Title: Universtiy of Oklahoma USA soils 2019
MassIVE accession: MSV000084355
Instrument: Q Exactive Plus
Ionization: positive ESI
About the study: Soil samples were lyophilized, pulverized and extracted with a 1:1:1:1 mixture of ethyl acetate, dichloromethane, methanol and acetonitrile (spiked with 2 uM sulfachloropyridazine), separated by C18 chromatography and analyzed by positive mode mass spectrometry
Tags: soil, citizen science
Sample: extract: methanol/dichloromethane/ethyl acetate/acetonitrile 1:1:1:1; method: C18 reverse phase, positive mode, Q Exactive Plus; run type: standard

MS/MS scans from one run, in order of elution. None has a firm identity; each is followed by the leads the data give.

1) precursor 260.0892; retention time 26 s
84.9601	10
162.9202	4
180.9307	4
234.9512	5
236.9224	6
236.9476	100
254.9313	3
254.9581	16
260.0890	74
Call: Ion formula C12H15NNaO4+; adduct and structure open. This ion alone may not settle the call. Some main peaks are unassigned, so the spectrum may be mixed.

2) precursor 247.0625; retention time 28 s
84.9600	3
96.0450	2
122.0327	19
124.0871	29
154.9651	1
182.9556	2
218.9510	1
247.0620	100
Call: No formula scored well. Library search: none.

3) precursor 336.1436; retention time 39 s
134.0967	1
146.0959	1	C10H12N+
159.1042	4	C11H13N+•
160.1117	3	C11H14N+
163.0989	4	C10H13NO+•
172.1121	4	C12H14N+
173.1195	3
174.1281	2	C12H16N+
176.1066	1	C11H14NO+
188.1068	5	C12H14NO+
190.1223	3	C12H16NO+
200.1064	5	C13H14NO+
202.0855	1
203.0945	4	C12H13NO2+•
204.1017	1
216.1018	6	C13H14NO2+
218.1169	5	C13H16NO2+
220.0966	4	C12H14NO3+
234.1120	1
244.0961	3	C14H14NO3+ (loss of C3H8O3)
246.1124	1
262.1070	33	C14H16NO4+ (loss of C3H6O2)
274.1441	2	C16H20NO3+ (loss of CH2O3)
290.1025	1	C15H16NO5+ (loss of C2H6O)
290.1370	2
292.1558	2	C16H22NO4+ (loss of CO2)
292.9040	9
294.8976	7
294.9199	8
308.1120	4	C15H18NO6+ (loss of C2H4)
310.9146	6
312.8755	1
312.9099	32
318.1329	3	C17H20NO5+ (loss of H2O)
330.9224	6
336.1436	100	C17H22NO6+ precursor
Call: Best ion formula, uncertain: C17H22NO6+. This ion alone may not settle the call.

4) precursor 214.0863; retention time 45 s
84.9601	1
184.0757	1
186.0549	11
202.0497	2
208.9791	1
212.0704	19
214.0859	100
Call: Best ion formula, uncertain: C13H12NO2+.

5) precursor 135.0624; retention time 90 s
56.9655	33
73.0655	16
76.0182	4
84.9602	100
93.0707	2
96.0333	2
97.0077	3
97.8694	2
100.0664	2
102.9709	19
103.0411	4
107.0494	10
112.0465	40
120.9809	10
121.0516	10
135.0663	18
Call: No formula scored well. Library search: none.

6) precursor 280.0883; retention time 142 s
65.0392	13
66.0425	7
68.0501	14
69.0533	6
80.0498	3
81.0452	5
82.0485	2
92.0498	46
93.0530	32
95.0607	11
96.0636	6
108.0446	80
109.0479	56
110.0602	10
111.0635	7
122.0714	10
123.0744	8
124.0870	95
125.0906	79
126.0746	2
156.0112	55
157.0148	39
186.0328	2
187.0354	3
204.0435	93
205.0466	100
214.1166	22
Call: Fragments with one fitting formula: 124.0870 C6H10N3+, 122.0714 C6H8N3+, 95.0607 C5H7N2+, 81.0452 C4H5N2+, 68.0501 C4H6N+, 65.0392 C5H5+. No formula scored well. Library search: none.

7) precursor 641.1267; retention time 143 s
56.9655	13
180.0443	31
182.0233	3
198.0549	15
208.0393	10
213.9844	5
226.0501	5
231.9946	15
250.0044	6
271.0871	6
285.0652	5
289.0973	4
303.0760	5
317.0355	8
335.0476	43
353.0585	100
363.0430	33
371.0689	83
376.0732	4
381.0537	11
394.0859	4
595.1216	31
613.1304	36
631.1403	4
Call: Precursor loses CH2O2 to 595.1216. Candidate ion formulas, none certain: C29H25N2O15+ (93% of fragment height). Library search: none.

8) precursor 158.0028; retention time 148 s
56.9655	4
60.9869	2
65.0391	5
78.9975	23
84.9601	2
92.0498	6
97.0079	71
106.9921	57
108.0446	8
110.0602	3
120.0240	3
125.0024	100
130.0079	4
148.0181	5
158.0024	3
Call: No formula scored well. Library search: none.

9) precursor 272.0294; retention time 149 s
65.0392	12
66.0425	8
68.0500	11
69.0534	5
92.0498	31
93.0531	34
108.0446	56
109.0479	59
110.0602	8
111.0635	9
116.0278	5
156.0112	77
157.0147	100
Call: Fragments with one fitting formula: 108.0446 C6H6NO+, 92.0498 C6H6N+, 68.0500 C4H6N+, 65.0392 C5H5+. No formula scored well. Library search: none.

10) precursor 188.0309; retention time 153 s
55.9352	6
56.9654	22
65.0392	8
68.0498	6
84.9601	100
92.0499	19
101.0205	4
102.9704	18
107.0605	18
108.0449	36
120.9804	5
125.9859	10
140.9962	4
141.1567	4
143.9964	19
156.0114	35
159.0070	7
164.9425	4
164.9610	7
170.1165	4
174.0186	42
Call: Fragments with one fitting formula: 108.0449 C6H6NO+, 92.0499 C6H6N+, 68.0498 C4H6N+, 65.0392 C5H5+. No formula scored well. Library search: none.

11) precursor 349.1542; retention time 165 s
69.0704	1
84.0810	1
112.0761	1
182.0592	2	C12H8NO+
198.0912	15	C13H12NO+
210.0550	6	C13H8NO2+
210.0907	4	C14H12NO+
222.0909	7	C15H12NO+
236.0703	3	C15H10NO2+
238.0858	23	C15H12NO2+
266.0806	14	C16H12NO3+ (loss of C5H9N)
281.1638	1
349.1537	100	C21H21N2O3+ precursor
Call: Best ion formula, uncertain: C21H21N2O3+.

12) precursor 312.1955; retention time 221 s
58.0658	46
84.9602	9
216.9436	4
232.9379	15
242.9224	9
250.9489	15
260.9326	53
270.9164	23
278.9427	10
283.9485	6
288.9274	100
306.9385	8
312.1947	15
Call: Best ion formula, uncertain: C20H26NO2+. Some main peaks are unassigned, so the spectrum may be mixed.

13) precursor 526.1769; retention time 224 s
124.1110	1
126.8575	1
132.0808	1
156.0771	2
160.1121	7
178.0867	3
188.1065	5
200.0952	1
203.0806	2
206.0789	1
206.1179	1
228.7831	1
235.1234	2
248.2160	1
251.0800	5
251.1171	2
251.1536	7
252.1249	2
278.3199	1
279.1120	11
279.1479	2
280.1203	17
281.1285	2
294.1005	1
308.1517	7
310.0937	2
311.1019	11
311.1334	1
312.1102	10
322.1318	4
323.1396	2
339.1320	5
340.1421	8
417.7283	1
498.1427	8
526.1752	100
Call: Fragments with one fitting formula: 160.1121 C11H14N+, 156.0771 C6H10N3O2+, 132.0808 C9H10N+. No formula scored well. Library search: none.

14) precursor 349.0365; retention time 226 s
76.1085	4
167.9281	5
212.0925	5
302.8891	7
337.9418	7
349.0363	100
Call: Reads as inorganic or metal-containing ion.

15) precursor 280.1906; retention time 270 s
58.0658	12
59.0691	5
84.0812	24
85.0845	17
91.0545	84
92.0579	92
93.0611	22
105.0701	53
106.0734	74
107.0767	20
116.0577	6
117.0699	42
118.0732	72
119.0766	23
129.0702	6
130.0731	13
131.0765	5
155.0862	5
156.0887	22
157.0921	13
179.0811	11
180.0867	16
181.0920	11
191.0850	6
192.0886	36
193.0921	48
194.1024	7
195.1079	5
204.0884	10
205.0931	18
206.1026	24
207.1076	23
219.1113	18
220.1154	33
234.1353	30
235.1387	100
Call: Fragments with one fitting formula: 117.0699 C9H9+, 105.0701 C8H9+, 91.0545 C7H7+, 84.0812 C5H10N+, 58.0658 C3H8N+. No formula scored well. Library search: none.

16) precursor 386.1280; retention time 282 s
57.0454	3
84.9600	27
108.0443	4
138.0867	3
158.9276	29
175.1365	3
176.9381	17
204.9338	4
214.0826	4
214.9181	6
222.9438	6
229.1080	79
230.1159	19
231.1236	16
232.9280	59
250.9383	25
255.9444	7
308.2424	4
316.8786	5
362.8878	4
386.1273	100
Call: Best ion formula, uncertain: C18H20N5O3S+.

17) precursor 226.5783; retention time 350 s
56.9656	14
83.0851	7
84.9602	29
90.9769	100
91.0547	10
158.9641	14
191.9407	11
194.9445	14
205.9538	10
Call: Reads as inorganic or metal-containing ion.
